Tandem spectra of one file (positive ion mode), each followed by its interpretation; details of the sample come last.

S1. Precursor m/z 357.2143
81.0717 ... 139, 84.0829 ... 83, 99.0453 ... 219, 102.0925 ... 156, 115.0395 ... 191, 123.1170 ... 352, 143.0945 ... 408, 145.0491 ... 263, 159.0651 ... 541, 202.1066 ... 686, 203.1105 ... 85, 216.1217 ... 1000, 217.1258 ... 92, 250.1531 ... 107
Reads as magnesium adduct ion (MgC17H34N2O2Cl+). Elutes at 206 s.

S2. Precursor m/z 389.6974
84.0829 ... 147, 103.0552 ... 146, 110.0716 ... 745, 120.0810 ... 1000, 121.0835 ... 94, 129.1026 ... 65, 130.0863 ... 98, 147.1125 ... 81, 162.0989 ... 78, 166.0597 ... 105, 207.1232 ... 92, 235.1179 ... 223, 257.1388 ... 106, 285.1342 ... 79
By mass alone: 147.1125 C6H15N2O2+, 129.1026 C6H13N2O+, 120.0810 C8H10N+, 110.0716 C5H8N3+, 103.0552 C8H7+. Often a marker: 120.0810 (phenylalanine immonium), 110.0716 (histidine immonium); isomers are possible. No confident formula. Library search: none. Elutes at 184 s.

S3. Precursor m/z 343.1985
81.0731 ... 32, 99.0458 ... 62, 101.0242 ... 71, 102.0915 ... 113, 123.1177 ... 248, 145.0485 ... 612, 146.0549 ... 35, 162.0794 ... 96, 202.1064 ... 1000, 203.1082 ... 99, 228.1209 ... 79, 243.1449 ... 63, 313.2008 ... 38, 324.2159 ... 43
By mass alone: 123.1177 C9H15+, 101.0242 C4H5O3+. No confident formula. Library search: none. Elutes at 174 s.

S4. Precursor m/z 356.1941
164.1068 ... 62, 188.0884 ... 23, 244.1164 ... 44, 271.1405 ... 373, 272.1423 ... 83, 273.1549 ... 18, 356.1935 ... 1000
Ion formula C18H27N3NaO3+; adduct and structure open. This ion alone may not settle the call. Elutes at 178 s.

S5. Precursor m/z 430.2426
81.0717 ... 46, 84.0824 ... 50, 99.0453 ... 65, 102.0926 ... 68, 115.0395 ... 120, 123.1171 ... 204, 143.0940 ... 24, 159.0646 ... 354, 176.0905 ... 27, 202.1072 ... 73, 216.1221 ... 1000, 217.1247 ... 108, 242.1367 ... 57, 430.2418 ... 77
Best ion formula, uncertain: C21H36NO8+. A better scan would help confirm this. Elutes at 205 s.

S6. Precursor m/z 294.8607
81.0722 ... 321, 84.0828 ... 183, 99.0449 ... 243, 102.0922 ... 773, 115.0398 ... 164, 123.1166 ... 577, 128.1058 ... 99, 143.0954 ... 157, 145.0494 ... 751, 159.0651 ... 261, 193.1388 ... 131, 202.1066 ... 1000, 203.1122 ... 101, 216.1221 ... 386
No confident formula. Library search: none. Elutes at 185 s.

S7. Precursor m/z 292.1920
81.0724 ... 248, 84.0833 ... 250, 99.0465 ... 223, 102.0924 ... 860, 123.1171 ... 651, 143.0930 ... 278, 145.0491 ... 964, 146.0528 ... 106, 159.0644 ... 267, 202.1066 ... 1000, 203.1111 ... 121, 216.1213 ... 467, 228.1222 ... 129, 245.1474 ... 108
By mass alone: 143.0930 C5H11N4O+, 123.1171 C9H15+, 102.0924 C5H12NO+. No confident formula. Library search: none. Elutes at 189 s.

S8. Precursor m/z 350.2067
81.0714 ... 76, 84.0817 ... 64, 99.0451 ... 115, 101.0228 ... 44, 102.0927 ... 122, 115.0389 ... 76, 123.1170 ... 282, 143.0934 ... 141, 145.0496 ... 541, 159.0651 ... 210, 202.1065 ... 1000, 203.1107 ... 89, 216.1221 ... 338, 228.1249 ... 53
Best ion formula, uncertain: C18H28N3O4+. A better scan would help confirm this. Elutes at 190 s.

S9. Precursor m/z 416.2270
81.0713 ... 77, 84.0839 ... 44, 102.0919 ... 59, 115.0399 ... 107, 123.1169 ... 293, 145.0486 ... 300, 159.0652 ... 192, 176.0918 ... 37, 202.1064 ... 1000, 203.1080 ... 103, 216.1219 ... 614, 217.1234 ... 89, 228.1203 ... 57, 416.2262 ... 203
Ion formula C20H34NO8+; adduct and structure open. A better scan would help confirm this. Elutes at 175 s.

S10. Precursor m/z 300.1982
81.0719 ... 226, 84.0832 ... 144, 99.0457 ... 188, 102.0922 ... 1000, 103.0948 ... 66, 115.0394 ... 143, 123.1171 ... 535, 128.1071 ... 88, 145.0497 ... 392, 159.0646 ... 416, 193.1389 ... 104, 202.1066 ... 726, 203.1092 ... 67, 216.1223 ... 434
Reads as magnesium adduct ion (MgC12H31NO4Na+). Elutes at 177 s.

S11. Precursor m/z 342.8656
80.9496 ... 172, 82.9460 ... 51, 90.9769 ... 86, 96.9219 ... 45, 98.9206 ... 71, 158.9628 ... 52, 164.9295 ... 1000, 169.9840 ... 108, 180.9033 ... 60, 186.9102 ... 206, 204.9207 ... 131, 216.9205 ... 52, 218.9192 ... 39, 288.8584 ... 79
Reads as inorganic or metal-containing ion. Elutes at 17 s.

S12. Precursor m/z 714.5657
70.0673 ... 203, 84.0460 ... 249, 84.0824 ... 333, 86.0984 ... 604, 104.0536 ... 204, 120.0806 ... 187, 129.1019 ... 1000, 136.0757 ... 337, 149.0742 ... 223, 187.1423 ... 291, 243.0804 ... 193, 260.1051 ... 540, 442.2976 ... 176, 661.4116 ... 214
By mass alone: 120.0806 C8H10N+. Often a marker: 120.0806 (phenylalanine immonium); isomers are possible. No confident formula. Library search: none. Elutes at 236 s.

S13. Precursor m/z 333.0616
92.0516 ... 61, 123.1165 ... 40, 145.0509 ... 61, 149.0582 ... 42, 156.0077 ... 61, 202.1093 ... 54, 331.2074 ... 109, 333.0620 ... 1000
Ion formula C12H14N4NaO4S+; adduct and structure open. A better scan would help confirm this. Elutes at 229 s.

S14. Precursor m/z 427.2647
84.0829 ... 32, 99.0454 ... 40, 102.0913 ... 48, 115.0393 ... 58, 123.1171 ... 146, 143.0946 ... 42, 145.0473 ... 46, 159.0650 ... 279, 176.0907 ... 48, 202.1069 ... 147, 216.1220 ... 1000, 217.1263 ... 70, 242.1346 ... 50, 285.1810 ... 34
By mass alone: 123.1171 C9H15+, 115.0393 C5H7O3+. No confident formula. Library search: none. Elutes at 205 s.

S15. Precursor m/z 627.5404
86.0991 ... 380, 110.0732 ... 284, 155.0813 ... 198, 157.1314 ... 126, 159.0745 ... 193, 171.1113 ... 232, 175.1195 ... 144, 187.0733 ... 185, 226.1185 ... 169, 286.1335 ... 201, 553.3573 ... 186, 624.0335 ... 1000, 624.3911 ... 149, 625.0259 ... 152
No confident formula. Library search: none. Elutes at 237 s.

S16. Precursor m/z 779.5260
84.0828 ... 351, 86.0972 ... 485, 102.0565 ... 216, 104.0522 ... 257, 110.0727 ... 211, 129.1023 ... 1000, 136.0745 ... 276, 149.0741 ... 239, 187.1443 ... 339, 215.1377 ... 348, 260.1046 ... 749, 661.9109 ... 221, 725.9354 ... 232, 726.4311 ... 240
By mass alone: 86.0972 C5H12N+. Often a marker: 86.0972 (leucine or isoleucine immonium); isomers are possible. No confident formula. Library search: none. Elutes at 236 s.

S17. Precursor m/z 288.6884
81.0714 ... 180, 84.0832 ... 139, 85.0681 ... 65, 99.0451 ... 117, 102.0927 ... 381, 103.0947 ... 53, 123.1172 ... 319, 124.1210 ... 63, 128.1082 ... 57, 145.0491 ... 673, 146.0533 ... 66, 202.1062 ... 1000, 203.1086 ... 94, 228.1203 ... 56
No confident formula. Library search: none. Elutes at 180 s.

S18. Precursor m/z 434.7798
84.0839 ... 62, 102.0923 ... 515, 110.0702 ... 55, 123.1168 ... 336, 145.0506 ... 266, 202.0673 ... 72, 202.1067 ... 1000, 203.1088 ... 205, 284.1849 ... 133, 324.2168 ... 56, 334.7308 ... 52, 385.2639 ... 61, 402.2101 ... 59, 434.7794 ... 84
By mass alone: 123.1168 C9H15+, 102.0923 C5H12NO+. No confident formula. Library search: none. Elutes at 173 s.

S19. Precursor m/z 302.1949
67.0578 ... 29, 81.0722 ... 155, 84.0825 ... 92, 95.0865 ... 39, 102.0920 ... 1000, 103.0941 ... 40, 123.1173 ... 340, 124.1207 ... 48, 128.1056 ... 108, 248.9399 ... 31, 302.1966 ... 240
Best ion formula, uncertain: C15H28NO5+. A better scan would help confirm this. Elutes at 45 s.
Peak assignments: 102.0920: C5H12NO+; 123.1173: C9H15+; 302.1966: C15H28NO5+ (precursor)

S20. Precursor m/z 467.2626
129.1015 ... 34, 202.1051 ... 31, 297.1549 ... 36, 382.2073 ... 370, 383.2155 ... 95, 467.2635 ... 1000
Best ion formula, uncertain: C24H36N4NaO4+. A better scan would help confirm this. Elutes at 197 s.

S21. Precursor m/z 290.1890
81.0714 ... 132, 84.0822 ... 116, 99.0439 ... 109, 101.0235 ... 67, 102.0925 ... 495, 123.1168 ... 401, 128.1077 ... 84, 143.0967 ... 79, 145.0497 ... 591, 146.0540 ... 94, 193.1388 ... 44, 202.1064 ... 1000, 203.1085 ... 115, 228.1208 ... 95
By mass alone: 128.1077 C7H14NO+, 123.1168 C9H15+. No confident formula. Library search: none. Elutes at 174 s.

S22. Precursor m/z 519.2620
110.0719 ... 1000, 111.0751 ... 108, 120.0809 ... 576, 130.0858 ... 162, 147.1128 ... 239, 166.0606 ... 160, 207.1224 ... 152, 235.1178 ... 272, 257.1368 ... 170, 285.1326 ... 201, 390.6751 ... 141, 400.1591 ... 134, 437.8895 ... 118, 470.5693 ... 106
By mass alone: 147.1128 C6H15N2O2+, 120.0809 C8H10N+. Often a marker: 120.0809 (phenylalanine immonium); isomers are possible. No confident formula. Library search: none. Elutes at 182 s.

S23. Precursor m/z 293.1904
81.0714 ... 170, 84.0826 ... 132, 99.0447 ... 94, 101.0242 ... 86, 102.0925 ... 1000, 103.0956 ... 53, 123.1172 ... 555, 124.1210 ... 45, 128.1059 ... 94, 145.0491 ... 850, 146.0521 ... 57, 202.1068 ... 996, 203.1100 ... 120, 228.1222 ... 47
By mass alone: 123.1172 C9H15+. No confident formula. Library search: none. Elutes at 159 s.

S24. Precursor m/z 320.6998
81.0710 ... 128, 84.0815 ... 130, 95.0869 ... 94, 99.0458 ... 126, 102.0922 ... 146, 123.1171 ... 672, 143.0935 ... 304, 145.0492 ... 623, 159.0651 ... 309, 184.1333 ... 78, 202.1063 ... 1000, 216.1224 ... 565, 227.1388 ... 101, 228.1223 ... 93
By mass alone: 102.0922 C5H12NO+, 84.0815 C5H10N+. No confident formula. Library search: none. Elutes at 205 s.

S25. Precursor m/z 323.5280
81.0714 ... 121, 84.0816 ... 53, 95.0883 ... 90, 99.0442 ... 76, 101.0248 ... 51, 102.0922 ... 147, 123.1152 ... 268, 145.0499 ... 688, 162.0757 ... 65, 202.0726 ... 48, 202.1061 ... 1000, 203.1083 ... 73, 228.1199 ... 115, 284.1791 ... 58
By mass alone: 102.0922 C5H12NO+, 84.0816 C5H10N+. No confident formula. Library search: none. Elutes at 183 s.

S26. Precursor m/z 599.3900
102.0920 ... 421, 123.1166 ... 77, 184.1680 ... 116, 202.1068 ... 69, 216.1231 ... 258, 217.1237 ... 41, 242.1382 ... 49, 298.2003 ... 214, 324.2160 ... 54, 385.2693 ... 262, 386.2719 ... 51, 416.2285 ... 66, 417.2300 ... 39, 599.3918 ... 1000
By mass alone: 123.1166 C9H15+, 102.0920 C5H12NO+. No confident formula. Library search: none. Elutes at 178 s.

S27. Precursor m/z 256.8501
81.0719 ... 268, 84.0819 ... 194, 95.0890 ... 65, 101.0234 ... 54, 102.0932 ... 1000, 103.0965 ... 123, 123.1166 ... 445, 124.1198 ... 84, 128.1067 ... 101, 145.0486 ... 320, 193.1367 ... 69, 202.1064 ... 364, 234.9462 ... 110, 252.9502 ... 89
No confident formula. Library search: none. Elutes at 162 s.

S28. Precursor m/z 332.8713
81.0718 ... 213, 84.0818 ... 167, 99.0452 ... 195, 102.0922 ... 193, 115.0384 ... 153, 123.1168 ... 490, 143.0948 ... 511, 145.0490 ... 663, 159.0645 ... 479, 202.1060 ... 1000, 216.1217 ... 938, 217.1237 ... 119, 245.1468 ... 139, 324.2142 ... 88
By mass alone: 123.1168 C9H15+, 102.0922 C5H12NO+, 84.0818 C5H10N+. Often a marker: 84.0818 (lysine or pipecolate immonium); isomers are possible. No confident formula. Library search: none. Elutes at 205 s.

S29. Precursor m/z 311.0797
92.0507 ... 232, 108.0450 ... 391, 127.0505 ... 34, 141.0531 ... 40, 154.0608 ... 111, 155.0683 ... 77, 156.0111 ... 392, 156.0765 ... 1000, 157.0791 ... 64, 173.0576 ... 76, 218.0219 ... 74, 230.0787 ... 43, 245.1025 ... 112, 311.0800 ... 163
Likely Sulfadimethoxine, COc1cc(NS(=O)(=O)c2ccc(N)cc2)nc(OC)n1 (C12H14N4O4S, [M+H]+). Class: Benzene and substituted derivatives. Elutes at 231 s.
Candidates for C12H14N4O4S [M+H]+, with the chance of each: Sulfadimethoxine, COc1cc(NS(=O)(=O)c2ccc(N)cc2)nc(OC)n1 (79%); sulphamoprine, COc1cc(OC)nc(NS(=O)(=O)c2ccc(N)cc2)n1 (9%); Sulfadoxine, COc1ncnc(NS(=O)(=O)c2ccc(N)cc2)c1OC (5%); none of these (7%)
Peak assignments: 108.0450: C6H6NO+; 154.0608: C6H8N3O2+ (piece *Nc1cc(OC)nc(OC)n1); 156.0111: C6H6NO2S+ (piece *S(=O)(=O)c1ccc(N)cc1); 156.0765: C6H10N3O2+ (piece *Nc1cc(OC)nc(OC)n1); 311.0800: C12H15N4O4S+ (precursor)

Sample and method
Sample origin: Mus musculus
Instrument: impact
Preparation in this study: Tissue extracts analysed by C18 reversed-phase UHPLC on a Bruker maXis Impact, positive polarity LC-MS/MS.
Sample: method: C18 RP-UHPLC positive maXis Impact; treatment: GBS colonization; material: cervix
